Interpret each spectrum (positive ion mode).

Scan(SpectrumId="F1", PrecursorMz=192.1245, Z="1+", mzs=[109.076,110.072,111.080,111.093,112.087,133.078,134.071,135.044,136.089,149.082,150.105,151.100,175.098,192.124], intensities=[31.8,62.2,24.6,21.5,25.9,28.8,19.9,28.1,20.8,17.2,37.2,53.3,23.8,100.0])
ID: Ion formula C9H14N5+; adduct and structure open. A better scan would help confirm this. It comes off at 7.6 min.

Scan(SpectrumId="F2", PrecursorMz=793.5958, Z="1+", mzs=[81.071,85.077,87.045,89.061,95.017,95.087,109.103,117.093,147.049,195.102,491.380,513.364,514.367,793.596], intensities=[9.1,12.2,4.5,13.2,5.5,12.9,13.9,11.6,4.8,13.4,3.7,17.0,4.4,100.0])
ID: Best ion formula, uncertain: C43H86O10P+. It comes off at 7.6 min.

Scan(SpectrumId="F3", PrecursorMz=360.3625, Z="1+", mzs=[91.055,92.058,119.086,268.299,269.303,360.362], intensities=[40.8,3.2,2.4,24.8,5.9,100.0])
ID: Likely Cetalkonium, CCCCCCCCCCCCCCCC[N+](C)(C)Cc1ccccc1 or a close isomer (C25H46N, [M]+). Class: Benzene and substituted derivatives. Estimated probability 0.80. It comes off at 7.6 min.
Chance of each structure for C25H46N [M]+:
- 0.80 Cetalkonium, CCCCCCCCCCCCCCCC[N+](C)(C)Cc1ccccc1
- 0.20 other
Fragment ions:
- 91.055: C7H7+
- 119.086: C9H11+
- 268.299: C18H38N+ (loss of C7H8)
- 360.362: precursor

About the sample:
Source given for the study: environmental samples
MS platform: Q-Exactive
Preparation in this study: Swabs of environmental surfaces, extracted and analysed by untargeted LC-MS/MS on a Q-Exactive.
Material: environmental swab
Setting: human habitat
Dataset: MS Human Habitat Group 2
Repository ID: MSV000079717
